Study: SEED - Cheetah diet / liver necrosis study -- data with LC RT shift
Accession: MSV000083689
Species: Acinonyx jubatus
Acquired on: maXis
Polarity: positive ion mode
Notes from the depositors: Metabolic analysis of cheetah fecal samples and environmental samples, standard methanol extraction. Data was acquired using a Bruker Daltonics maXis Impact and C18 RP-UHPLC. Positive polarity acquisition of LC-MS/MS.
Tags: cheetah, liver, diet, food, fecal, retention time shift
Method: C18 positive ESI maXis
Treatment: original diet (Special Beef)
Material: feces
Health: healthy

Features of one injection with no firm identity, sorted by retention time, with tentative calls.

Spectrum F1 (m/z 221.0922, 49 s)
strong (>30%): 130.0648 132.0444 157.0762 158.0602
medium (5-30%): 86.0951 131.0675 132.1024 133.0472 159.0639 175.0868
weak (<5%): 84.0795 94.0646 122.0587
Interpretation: [M+H]+ of C11H12N2O3; best candidate, uncertain: Oxindolylalanine, NC(CC1C(=O)Nc2ccccc21)C(=O)O.
Annotated peaks: 94.0646: C6H8N+ loss of C5H5NO3; 130.0648: C9H8N+ loss of C2H5NO3; 132.0444: C8H6NO+ loss of C3H7NO2; 157.0762: C10H9N2+ loss of CH2O2 + H2O; 158.0602: C10H8NO+ loss of CH5NO2; 175.0868: C10H11N2O+ loss of CH2O2
Chance of each structure for C11H12N2O3 [M+H]+: Oxindolylalanine, NC(CC1C(=O)Nc2ccccc21)C(=O)O, p=0.55; O=C(O)C1CC2c3ccccc3NOC2N1, p=0.06; O=C(O)C1CC2(O)c3ccccc3NC2N1, p=0.05; none of these, p=0.34

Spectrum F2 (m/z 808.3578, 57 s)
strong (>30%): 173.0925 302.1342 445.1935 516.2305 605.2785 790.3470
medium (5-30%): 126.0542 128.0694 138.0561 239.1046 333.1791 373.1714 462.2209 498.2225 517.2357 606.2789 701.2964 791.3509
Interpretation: Tentatively CC(=O)NC1C(O)OC(CO)C(O)C1OC(C)C(=O)NC(C)C(=O)NC(CCC(=O)NC(CCCC(N)C(=O)O)C(=O)NC(C)C(=O)NC(C)C(=O)O)C(=O)O or a related isomer (C32H53N7O17, [M+H]+). Class: Polypeptides.
Annotated peaks: 126.0542: C6H8NO2+; 173.0925: C7H13N2O3+; 239.1046: C12H11N6+; 302.1342: C12H20N3O6+; 333.1791: C16H23N5O3+•; 373.1714: C15H25N4O7+; 445.1935: C18H29N4O9+; 516.2305: C21H34N5O10+; 790.3470: C32H52N7O16+ loss of H2O
Chance of each structure for C32H53N7O17 [M+H]+: CC(=O)NC1C(O)OC(CO)C(O)C1OC(C)C(=O)NC(C)C(=O)NC(CCC(=O)NC(CCCC(N)C(=O)O)C(=O)NC(C)C(=O)NC(C)C(=O)O)C(=O)O, p=0.63; none of these, p=0.37

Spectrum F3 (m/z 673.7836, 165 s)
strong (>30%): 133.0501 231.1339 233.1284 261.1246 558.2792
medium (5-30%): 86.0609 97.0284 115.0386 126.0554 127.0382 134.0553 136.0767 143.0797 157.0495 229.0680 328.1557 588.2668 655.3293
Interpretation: Fragments with one fitting formula: 157.0495 C7H9O4+, 126.0554 C6H8NO2+, 115.0386 C5H7O3+, 97.0284 C5H5O2+.

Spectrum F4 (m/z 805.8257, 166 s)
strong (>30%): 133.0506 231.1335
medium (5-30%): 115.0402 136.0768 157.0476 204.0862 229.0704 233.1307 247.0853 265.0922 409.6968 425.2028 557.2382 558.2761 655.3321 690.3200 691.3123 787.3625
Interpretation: Fragments with one fitting formula: 133.0506 C6H5N4+.

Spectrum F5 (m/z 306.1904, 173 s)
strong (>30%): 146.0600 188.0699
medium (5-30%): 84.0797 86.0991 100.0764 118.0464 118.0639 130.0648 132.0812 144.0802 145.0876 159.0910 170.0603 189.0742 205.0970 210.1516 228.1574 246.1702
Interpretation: Fragments with one fitting formula: 132.0812 C9H10N+.

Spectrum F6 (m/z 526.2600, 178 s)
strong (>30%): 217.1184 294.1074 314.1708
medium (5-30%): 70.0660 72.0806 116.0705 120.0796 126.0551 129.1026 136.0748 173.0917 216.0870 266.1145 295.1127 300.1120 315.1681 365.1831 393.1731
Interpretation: Fragments with one fitting formula: 173.0917 C7H13N2O3+, 129.1026 C6H13N2O+, 126.0551 C6H8NO2+, 116.0705 C5H10NO2+, 72.0806 C4H10N+.

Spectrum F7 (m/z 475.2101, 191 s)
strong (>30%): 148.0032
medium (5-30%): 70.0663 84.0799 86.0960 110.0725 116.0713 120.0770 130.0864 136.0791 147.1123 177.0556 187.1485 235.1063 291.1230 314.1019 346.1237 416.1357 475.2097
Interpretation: Tentative composition C19H36N2NaO8S+. This scan alone may not settle the call.
Annotated peaks: 84.0799: C5H10N+; 86.0960: C5H12N+; 116.0713: C5H10NO2+; 130.0864: C6H12NO2+; 136.0791: C5H14NOS+; 147.1123: C6H15N2O2+; 187.1485: C14H19+; 416.1357: C16H27NNaO8S+ loss of C3H9N; 475.2097: C19H36N2NaO8S+ (precursor)
Chance of each structure for C19H36N2O8S [M+Na]+: C[N+](C)(C)CC(CC(=O)[O-])OC(=O)CCCCCCCCC(=O)NCCS(=O)(=O)O (in silico), p=0.11; none of these, p=0.89

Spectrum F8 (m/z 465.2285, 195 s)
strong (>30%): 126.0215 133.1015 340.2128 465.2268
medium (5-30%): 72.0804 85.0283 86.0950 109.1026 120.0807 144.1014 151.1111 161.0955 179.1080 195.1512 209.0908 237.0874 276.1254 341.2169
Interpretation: Fragments with one fitting formula: 161.0955 C11H13O+, 144.1014 C7H14NO2+, 133.1015 C10H13+, 120.0807 C8H10N+, 85.0283 C4H5O2+, 72.0804 C4H10N+.

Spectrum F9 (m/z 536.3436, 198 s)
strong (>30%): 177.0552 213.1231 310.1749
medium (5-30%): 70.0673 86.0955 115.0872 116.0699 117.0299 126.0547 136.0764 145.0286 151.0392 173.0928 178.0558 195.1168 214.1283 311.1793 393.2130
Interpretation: Tentative composition C27H46N5O6+. This scan alone may not settle the call.
Annotated peaks: 86.0955: C5H12N+; 115.0872: C5H11N2O+; 116.0699: C5H10NO2+; 117.0299: C3H5N2O3+; 126.0547: C6H8NO2+; 136.0764: C8H10NO+; 145.0286: C9H5O2+; 151.0392: C8H7O3+; 173.0928: C7H13N2O3+; 177.0552: C10H9O3+; 195.1168: C15H15+; 213.1231: C10H17N2O3+; 393.2130: C19H29N4O5+ loss of C8H17NO

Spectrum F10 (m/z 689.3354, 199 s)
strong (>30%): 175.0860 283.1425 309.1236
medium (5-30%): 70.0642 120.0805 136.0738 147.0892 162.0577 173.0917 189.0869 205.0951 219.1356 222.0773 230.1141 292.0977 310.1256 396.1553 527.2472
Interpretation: Fragments with one fitting formula: 173.0917 C7H13N2O3+, 120.0805 C8H10N+. Commonly read as 120.0805 (phenylalanine immonium), though other structures fit.

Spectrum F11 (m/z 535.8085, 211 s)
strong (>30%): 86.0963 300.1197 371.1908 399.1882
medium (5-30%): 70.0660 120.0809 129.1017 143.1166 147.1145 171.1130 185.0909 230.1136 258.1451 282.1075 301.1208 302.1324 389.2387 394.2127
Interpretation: Fragments with one fitting formula: 171.1130 C8H15N2O2+, 129.1017 C6H13N2O+, 120.0809 C8H10N+, 86.0963 C5H12N+. Commonly read as 86.0963 (leucine or isoleucine immonium), though other structures fit.

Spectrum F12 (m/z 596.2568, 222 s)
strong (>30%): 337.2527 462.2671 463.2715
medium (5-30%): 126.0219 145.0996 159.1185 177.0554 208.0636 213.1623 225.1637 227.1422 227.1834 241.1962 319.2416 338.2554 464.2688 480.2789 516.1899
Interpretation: Ion formula C26H46NO10S2+; adduct and structure open. Class: Steroids and steroid derivatives.
Annotated peaks: 126.0219: C2H8NO3S+; 177.0554: C10H9O3+; 208.0636: C7H14NO4S+; 225.1637: C17H21+; 227.1422: C16H19O+; 227.1834: C14H27S+; 319.2416: C24H31+; 337.2527: C24H33O+; 480.2789: C22H42NO10+ loss of C4H4S2

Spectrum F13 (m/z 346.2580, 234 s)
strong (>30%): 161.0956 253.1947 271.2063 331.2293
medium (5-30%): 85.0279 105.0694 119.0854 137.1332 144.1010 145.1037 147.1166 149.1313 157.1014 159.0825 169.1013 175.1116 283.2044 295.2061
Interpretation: Fragments with one fitting formula: 157.1014 C12H13+, 147.1166 C11H15+, 119.0854 C9H11+, 105.0694 C8H9+, 85.0279 C4H5O2+.

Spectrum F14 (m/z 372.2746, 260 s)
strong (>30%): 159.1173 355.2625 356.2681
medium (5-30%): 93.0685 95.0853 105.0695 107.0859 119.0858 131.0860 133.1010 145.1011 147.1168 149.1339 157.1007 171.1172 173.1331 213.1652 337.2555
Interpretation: Tentative composition C20H38NO5+. This scan alone may not settle the call.
Annotated peaks: 95.0853: C7H11+; 105.0695: C8H9+; 107.0859: C8H11+; 119.0858: C9H11+; 131.0860: C10H11+; 133.1010: C10H13+; 145.1011: C11H13+; 147.1168: C11H15+; 157.1007: C12H13+; 159.1173: C12H15+; 171.1172: C13H15+; 173.1331: C13H17+ loss of C7H21NO5

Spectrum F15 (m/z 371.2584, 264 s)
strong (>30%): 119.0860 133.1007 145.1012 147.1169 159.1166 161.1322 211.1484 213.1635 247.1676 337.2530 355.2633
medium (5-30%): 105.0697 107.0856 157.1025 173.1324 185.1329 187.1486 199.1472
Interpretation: Ion formula C24H35O3+; adduct and structure open. Class: Steroids and steroid derivatives.
Annotated peaks: 105.0697: C8H9+; 107.0856: C8H11+; 119.0860: C9H11+; 133.1007: C10H13+; 145.1012: C11H13+; 147.1169: C11H15+; 159.1166: C12H15+; 161.1322: C12H17+; 173.1324: C13H17+ loss of C11H18O3; 185.1329: C14H17+ loss of C10H18O3; 187.1486: C14H19+ loss of C10H16O3; 199.1472: C15H19+ loss of C9H16O3; 211.1484: C16H19+ loss of C8H16O3; 213.1635: C16H21+ loss of C8H14O3

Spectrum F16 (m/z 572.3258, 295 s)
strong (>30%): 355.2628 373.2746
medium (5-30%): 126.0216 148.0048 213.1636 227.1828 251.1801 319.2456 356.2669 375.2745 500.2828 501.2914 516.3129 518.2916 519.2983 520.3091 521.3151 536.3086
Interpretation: Ion formula C29H50NO8S+; adduct and structure open. Class: Steroids and steroid derivatives. This scan alone may not settle the call.
Annotated peaks: 126.0216: C2H8NO3S+; 213.1636: C16H21+; 227.1828: C14H27S+; 251.1801: C19H23+; 319.2456: C21H35S+; 355.2628: C24H35O2+; 373.2746: C24H37O3+ loss of C5H13NO5S; 375.2745: C20H39O6+ loss of C9H11NO2S; 500.2828: C29H42NO4S+ loss of H8O4; 501.2914: C29H43NO4S+•; 518.2916: C29H44NO5S+ loss of 3 H2O; 519.2983: C26H47O8S+ loss of C3H3N

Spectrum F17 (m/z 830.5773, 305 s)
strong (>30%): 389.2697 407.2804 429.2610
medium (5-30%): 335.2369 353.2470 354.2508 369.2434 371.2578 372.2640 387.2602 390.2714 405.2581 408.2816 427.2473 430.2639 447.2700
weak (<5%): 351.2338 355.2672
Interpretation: Tentative composition C48H80NO10+. This ion alone may not settle the call.

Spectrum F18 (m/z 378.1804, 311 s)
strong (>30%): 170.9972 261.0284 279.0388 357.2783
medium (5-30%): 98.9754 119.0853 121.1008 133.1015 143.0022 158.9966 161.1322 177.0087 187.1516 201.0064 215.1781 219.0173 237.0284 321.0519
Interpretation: Fragments with one fitting formula: 161.1322 C12H17+, 133.1015 C10H13+, 121.1008 C9H13+, 119.0853 C9H11+.

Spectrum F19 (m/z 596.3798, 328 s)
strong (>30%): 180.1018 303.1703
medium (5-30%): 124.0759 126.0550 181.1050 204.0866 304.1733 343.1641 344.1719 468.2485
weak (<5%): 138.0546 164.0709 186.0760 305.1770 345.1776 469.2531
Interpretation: Tentative composition C32H54NO9+. This ion alone may not settle the call.

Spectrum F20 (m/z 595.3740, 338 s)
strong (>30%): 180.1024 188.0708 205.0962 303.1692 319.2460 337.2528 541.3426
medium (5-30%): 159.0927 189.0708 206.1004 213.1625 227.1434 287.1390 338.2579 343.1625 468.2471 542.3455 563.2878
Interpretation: [M+H]+ of C35H50N2O6; best candidate, uncertain: Trp-CA, CC(CCC(=O)NC(Cc1c[nH]c2ccccc12)C(=O)O)C1CCC2C3C(O)CC4CC(O)CCC4(C)C3CC(O)C12C. Class: Steroids and steroid derivatives.
Annotated peaks: 180.1024: C10H14NO2+; 188.0708: C11H10NO2+; 205.0962: C11H13N2O2+; 227.1434: C16H19O+; 287.1390: C16H19N2O3+; 303.1692: C17H23N2O3+; 337.2528: C24H33O+; 541.3426: C35H45N2O3+ loss of 3 H2O
Chance of each structure for C35H50N2O6 [M+H]+: Trp-CA, CC(CCC(=O)NC(Cc1c[nH]c2ccccc12)C(=O)O)C1CCC2C3C(O)CC4CC(O)CCC4(C)C3CC(O)C12C, p=0.67; none of these, p=0.33
